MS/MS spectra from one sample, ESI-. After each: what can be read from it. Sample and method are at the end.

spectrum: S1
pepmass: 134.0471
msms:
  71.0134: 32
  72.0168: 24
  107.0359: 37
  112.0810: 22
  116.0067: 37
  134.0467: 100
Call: Ion formula C5H4N5-; adduct and structure open. Retention time: 405 s. Collision energy 35.

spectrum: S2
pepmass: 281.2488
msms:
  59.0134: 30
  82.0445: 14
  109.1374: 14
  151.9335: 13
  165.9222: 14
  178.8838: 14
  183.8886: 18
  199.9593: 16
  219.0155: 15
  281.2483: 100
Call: Ion formula probably C18H33O2-. This scan alone may not settle the call. Retention time: 406 s. Collision energy 35.

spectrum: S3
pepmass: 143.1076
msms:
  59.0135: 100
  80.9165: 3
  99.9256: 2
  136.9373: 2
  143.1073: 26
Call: Likely formula C8H16O2 ([M-H]-, ion C8H15O2-). (p = 0.79). Retention time: 406 s. Collision energy 35.
Peaks:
  59.0135 C2H3O2- loss of C6H12
  143.1073 C8H15O2- precursor
Possible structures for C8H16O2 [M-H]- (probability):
  Hexyl acetate, CCCCCCOC(C)=O (9%)
  octanoate, CCCCCCCC(=O)O (9%)
  other (82%)

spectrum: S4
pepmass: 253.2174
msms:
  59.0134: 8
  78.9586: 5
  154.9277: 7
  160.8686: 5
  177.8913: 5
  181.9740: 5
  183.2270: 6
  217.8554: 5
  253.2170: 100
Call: Ion formula probably C16H29O2-. Retention time: 407 s. Collision energy 35.

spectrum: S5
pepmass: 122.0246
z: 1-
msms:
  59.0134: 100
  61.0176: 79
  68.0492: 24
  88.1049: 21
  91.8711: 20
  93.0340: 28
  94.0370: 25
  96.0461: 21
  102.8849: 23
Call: Ion formula C6H4NO2-; adduct and structure open. This scan alone may not settle the call. Retention time: 407 s. Collision energy 35.

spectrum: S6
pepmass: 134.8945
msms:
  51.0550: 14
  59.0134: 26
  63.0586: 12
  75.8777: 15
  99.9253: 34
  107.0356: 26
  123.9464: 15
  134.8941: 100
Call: Reads as inorganic or metal-containing ion. This scan alone may not settle the call. (p = 0.78) The spectrum may be mixed. Retention time: 407 s. Collision energy 35.

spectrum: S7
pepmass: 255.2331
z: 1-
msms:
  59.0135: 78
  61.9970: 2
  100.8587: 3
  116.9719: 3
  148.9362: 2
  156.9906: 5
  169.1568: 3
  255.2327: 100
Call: Likely formula C16H32O2 ([M-H]-, ion C16H31O2-). (p = 0.79). Retention time: 408 s. Collision energy 35.
Peaks:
  59.0135 C2H3O2-
  255.2327 C16H31O2- precursor
Possible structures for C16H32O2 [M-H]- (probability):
  Palmitic acid, CCCCCCCCCCCCCCCC(=O)O (35%)
  Tetradecyl acetate, CCCCCCCCCCCCCCOC(C)=O (11%)
  other (54%)

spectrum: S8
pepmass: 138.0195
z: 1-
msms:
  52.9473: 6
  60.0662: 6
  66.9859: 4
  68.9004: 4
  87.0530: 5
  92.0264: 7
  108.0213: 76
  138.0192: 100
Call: [M-H]- of C6H5NO3; best candidate, uncertain: 4-Nitrophenol, O=[N+]([O-])c1ccc(O)cc1. Retention time: 408 s. Collision energy 35.

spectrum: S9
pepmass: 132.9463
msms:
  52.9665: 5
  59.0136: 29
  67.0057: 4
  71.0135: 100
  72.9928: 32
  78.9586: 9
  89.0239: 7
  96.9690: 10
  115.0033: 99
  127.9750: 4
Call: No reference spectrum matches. No confident formula. The spectrum may be mixed. Retention time: 408 s. Collision energy 35.

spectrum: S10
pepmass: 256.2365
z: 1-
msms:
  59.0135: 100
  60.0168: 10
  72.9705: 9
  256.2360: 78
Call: Likely formula C16H32O2 ([M-H]-, ion C16H31O2-). What was isolated is the M+1 isotope of that ion. (p = 0.74). Retention time: 409 s. Collision energy 35.

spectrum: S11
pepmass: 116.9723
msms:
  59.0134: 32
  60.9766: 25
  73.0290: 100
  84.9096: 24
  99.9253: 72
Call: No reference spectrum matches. No confident formula. Retention time: 409 s. Collision energy 35.

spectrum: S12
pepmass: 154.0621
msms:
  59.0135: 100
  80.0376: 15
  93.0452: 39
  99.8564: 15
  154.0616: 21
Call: [M-H]- of C6H9N3O2; best candidate, uncertain: histidine, NC(Cc1c[nH]cn1)C(=O)O. Likely class: Carboxylic acids and derivatives. (p = 0.67). Retention time: 410 s. Collision energy 35.
Peaks:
  59.0135 C2H3O2- loss of C4H5N3
  80.0376 C4H4N2-•
  93.0452 C5H5N2- loss of CH3NO2
  154.0616 C6H8N3O2- precursor
Possible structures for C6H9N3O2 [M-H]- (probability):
  histidine, NC(Cc1c[nH]cn1)C(=O)O (67%)
  NC(Cc1cn2n1C2)C(=O)O (9%)
  2-amino-3-(4H-pyrazol-3-yl)propanoic acid, NC(CC1=NN=CC1)C(=O)O (3%)
  other (21%)

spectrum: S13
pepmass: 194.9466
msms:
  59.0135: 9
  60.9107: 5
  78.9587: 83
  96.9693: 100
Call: Likely salt cluster ion: C2H5O6PK-. (p = 0.93). Retention time: 410 s. Collision energy 35.

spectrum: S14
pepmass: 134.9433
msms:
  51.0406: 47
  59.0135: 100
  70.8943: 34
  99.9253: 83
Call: Reads as inorganic or metal-containing ion. This scan alone may not settle the call. (p = 0.78) The spectrum may be mixed. Retention time: 410 s. Collision energy 35.

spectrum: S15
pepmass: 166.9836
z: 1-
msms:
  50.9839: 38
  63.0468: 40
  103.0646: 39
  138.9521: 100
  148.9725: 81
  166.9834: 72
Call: Reads as inorganic or metal-containing ion. (p = 0.65). Retention time: 410 s. Collision energy 35.

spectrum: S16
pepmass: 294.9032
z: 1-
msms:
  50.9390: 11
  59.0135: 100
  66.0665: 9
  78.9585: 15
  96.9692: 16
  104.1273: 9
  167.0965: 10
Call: Likely salt cluster ion: C4H6O8ClK2-. This scan alone may not settle the call. (p = 0.95). Retention time: 410 s. Collision energy 35.

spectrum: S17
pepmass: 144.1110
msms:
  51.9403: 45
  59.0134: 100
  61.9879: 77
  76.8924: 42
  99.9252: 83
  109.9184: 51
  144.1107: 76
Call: Ion formula probably C8H15O2-. What was isolated is the M+1 isotope of that ion. Retention time: 411 s. Collision energy 35.

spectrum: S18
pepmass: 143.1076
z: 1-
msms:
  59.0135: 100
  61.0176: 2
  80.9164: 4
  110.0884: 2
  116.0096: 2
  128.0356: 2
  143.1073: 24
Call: Likely formula C8H16O2 ([M-H]-, ion C8H15O2-). (p = 0.85). Retention time: 411 s. Collision energy 35.
Peaks:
  59.0135 C2H3O2- loss of C6H12
  143.1073 C8H15O2- precursor
Possible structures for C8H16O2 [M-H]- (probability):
  octanoate, CCCCCCCC(=O)O (27%)
  Hexyl acetate, CCCCCCOC(C)=O (6%)
  other (67%)

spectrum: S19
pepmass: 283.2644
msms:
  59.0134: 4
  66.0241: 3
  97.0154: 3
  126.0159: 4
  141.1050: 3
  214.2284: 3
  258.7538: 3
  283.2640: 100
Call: Ion formula C18H35O2-; adduct and structure open. Retention time: 412 s. Collision energy 35.

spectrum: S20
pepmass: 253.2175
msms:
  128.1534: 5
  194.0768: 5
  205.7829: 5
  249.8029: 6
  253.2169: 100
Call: Ion formula probably C16H29O2-. Retention time: 412 s. Collision energy 35.

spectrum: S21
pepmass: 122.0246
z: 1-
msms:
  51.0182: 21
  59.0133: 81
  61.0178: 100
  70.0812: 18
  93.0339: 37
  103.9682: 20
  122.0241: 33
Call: Ion formula C6H4NO2-; adduct and structure open. This scan alone may not settle the call. Retention time: 412 s. Collision energy 35.

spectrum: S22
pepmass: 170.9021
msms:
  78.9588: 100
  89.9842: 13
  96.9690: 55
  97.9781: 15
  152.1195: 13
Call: Reads as inorganic or metal-containing ion. (p = 0.65) The spectrum may be mixed. Retention time: 412 s. Collision energy 35.

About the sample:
Species: Vibrio cholerae
Mass spectrometer: Thermo Fusion Orbitrap
Method: hilic neg
Material: bacterial cells
Strain: N16961 background
Sample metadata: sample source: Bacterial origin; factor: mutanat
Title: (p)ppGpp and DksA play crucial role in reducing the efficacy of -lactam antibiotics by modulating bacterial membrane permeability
